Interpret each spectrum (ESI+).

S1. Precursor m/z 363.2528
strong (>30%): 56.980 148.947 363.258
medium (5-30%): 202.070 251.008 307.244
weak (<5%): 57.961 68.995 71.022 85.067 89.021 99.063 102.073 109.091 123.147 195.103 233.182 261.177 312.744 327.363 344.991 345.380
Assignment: Composition C22H35O4+; not identified further. A better scan would help confirm this. Some main peaks are unassigned, so the spectrum may be mixed. Retention time: 1897 s.

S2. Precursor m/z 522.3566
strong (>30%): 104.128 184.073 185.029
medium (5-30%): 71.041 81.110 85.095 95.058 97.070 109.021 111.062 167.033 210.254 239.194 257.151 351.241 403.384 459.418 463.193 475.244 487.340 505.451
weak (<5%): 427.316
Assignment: Composition C26H53NO7P+; not identified further. A better scan would help confirm this. Some main peaks are unassigned, so the spectrum may be mixed. Retention time: 1898 s.

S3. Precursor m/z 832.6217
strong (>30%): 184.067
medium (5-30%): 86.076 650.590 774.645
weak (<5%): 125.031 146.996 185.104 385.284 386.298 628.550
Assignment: Ion formula probably C49H87NO7P+. Some main peaks are unassigned, so the spectrum may be mixed. Retention time: 1898 s.

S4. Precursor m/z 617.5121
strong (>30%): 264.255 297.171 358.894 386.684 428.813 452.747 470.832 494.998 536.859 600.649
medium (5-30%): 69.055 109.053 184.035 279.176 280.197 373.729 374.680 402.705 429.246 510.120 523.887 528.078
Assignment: Ion formula probably C37H70NaO5+. Another ion of the same compound would help confirm this. Some main peaks are unassigned, so the spectrum may be mixed. Retention time: 1898 s.

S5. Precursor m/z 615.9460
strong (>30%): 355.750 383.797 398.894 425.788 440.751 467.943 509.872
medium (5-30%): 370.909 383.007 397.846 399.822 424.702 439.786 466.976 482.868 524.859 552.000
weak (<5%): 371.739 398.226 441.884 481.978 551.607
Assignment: Likely inorganic or metal-containing ion. Confidence 0.65. Retention time: 1898 s.

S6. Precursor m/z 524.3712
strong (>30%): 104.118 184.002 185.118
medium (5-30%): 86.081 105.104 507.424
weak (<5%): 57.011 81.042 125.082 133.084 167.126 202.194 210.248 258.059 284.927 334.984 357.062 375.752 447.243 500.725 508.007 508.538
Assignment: Composition C26H55NO7P+; not identified further. A better scan would help confirm this. Retention time: 1897 s.

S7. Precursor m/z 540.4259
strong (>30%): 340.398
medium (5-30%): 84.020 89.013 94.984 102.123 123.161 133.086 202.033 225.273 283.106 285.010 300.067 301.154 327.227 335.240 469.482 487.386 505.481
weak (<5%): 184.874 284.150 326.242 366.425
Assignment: Ion formula probably C31H58NO6+. Retention time: 1899 s.

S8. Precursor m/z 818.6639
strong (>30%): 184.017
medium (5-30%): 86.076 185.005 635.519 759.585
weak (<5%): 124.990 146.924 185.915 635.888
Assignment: Ion formula probably C46H93NO8P+. Retention time: 1897 s.

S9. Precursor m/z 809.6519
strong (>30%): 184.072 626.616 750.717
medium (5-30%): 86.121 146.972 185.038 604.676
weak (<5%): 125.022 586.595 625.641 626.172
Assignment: A weak lead: SM 42:4;O2, C47H89N2O6P, [M+H]+. Confidence 0.55. Retention time: 1897 s.

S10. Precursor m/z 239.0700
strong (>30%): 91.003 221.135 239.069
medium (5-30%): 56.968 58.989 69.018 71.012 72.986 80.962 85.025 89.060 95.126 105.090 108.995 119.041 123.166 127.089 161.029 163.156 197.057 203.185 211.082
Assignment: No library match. Formula: undetermined. Retention time: 1898 s.

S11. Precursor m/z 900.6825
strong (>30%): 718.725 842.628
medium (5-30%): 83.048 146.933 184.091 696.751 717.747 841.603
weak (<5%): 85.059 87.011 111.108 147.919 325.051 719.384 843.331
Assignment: Composition C52H96NNaO7P+; not identified further. A better scan would help confirm this. Some main peaks are unassigned, so the spectrum may be mixed. Retention time: 1898 s.

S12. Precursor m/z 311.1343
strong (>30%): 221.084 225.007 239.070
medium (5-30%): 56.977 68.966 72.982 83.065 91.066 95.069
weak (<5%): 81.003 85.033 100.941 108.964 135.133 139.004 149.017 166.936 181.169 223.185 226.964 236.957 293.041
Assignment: Likely siloxane background ion. A better scan would help confirm this. Confidence 0.93. Retention time: 1897 s.

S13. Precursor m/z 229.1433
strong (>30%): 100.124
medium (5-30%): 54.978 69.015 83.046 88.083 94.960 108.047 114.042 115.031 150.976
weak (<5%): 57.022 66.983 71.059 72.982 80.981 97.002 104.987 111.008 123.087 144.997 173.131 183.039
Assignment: Ion formula probably C12H21O4+. Confidence 0.54. Retention time: 1897 s.

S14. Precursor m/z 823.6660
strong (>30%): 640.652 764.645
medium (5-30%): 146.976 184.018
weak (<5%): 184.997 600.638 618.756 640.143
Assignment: Likely formula C46H93N2O6P ([M+Na]+, ion C46H93N2NaO6P+). Likely class: Sphingolipids. A better scan would help confirm this. Confidence 0.86. Retention time: 1898 s.

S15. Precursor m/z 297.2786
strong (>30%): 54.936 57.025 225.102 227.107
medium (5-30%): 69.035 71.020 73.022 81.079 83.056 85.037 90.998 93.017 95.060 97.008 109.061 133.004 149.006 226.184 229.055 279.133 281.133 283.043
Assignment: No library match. Formula: undetermined. Retention time: 1898 s.

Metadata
Species: Homo sapiens
Mass spectrometer: Orbitrap Eclipse
Preparation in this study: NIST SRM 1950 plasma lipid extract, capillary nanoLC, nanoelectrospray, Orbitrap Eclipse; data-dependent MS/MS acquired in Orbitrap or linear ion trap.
Run details: material: plasma (NIST SRM 1950 reference material); method: MS/MS in quadrupole linear ion trap
Dataset: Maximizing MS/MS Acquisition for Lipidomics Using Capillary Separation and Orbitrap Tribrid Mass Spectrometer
